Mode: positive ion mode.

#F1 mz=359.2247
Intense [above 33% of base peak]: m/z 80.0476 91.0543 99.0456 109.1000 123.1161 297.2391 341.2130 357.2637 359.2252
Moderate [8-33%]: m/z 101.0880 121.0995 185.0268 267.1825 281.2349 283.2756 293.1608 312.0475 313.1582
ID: Precursor loses H2O to 341.2130. Small ions: 123.1161 C9H15+, 91.0543 C7H7+. Possible markers: 91.0543 (benzyl or tropylium). Formula: undetermined. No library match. Observed at 395 s.

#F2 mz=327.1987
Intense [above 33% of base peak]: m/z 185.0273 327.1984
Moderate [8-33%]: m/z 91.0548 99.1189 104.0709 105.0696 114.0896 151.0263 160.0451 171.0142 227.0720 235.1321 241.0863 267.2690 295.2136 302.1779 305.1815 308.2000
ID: Ion formula probably C18H31O3S+. Much of the strong signal is not assigned to this ion. Observed at 380 s.

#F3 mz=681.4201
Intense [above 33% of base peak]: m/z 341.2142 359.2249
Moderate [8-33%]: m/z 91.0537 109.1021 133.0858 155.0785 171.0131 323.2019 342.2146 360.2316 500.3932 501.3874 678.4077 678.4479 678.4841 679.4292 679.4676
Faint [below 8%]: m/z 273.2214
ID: Possibly a dimer of the ion at 341.2142. Small ions: 109.1021 C8H13+, 91.0537 C7H7+. Possible markers: 91.0537 (benzyl or tropylium). Formula: undetermined. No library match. Observed at 395 s.

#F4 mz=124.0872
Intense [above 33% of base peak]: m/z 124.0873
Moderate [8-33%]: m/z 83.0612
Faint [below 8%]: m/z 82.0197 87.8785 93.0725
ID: Composition C6H10N3+; not identified further. Observed at 406 s.

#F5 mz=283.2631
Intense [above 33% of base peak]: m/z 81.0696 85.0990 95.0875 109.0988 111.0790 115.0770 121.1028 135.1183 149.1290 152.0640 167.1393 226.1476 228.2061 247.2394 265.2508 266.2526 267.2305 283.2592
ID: Small ions: 81.0696 C6H9+. Formula: undetermined. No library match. Observed at 400 s.

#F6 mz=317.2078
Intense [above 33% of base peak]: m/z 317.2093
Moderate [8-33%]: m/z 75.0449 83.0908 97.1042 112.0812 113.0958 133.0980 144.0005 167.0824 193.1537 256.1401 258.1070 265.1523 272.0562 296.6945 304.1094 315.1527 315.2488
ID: Ion formula probably C18H30NaO3+. Another ion of the same compound would help confirm this. Observed at 383 s.

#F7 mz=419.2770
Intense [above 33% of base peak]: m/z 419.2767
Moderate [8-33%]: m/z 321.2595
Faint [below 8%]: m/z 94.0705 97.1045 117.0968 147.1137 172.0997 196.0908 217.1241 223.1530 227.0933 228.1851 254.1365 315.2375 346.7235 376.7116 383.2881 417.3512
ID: Ion formula probably C23H40NaO5+. Another ion of the same compound would help confirm this. Observed at 405 s.

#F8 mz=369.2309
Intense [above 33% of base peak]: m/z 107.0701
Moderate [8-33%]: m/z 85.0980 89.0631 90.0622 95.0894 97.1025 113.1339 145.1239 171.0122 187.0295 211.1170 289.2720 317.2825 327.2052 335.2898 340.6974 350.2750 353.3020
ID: Ion formula probably C17H37O6S+. Much of the strong signal is not assigned to this ion. Observed at 389 s.

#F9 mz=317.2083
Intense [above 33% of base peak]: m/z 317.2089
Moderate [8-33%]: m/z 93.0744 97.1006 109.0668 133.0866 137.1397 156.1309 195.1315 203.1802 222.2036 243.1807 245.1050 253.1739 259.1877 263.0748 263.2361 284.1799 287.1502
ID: Composition C18H30NaO3+; not identified further. Another ion of the same compound would help confirm this. Much of the strong signal is not assigned to this ion. Observed at 382 s.

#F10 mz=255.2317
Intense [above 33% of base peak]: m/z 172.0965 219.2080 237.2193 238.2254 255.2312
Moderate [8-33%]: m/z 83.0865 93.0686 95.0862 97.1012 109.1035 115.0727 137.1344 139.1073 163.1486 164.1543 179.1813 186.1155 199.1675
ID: Composition C16H31O2+; not identified further. Much of the strong signal is not assigned to this ion. Observed at 384 s.

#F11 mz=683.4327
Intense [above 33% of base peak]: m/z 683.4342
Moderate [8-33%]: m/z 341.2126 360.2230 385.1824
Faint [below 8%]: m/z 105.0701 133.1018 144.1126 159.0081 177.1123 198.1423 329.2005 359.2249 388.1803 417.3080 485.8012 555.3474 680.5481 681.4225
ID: Ion formula probably C35H64NaO11+. Another ion of the same compound would help confirm this. Observed at 403 s.

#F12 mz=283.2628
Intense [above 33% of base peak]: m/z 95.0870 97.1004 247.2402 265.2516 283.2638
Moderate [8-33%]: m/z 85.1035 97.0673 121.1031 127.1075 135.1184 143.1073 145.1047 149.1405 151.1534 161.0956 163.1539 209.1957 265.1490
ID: Composition C18H35O2+; not identified further. Much of the strong signal is not assigned to this ion. Observed at 403 s.

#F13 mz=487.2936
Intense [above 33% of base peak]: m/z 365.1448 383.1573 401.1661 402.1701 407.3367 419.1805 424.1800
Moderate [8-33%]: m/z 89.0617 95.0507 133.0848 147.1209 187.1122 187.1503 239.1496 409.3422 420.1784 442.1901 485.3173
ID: Composition C22H47O9S+; not identified further. A better scan would help confirm this. Much of the strong signal is not assigned to this ion. Observed at 383 s.

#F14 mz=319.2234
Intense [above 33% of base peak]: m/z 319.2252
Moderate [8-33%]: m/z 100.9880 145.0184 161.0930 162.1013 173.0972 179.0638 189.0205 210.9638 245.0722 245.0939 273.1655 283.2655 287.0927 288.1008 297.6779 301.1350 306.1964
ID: Ion formula probably C18H32NaO3+. Another ion of the same compound would help confirm this. Much of the strong signal is not assigned to this ion. Observed at 396 s.

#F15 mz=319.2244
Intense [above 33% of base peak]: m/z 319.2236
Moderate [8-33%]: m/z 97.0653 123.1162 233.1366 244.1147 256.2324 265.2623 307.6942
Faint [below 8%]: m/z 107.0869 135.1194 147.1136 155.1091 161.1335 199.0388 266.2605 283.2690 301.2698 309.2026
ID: Composition C18H32NaO3+; not identified further. Another ion of the same compound would help confirm this. Observed at 404 s.

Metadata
Source: Homo sapiens
Instrument: maXis
Preparation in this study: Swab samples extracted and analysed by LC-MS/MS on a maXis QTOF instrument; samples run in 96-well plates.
Study design: Untargeted MS/MS of swabs from human skin (hand) and from surfaces in their homes (walls and floors of living room, bedroom, kitchen, bathroom) in Amazon cities. The design allows comparing body skin with house surfaces and surfaces between rooms and cities.
Run details: material: skin of right hand
Dataset: Amazon skin and environmental samples
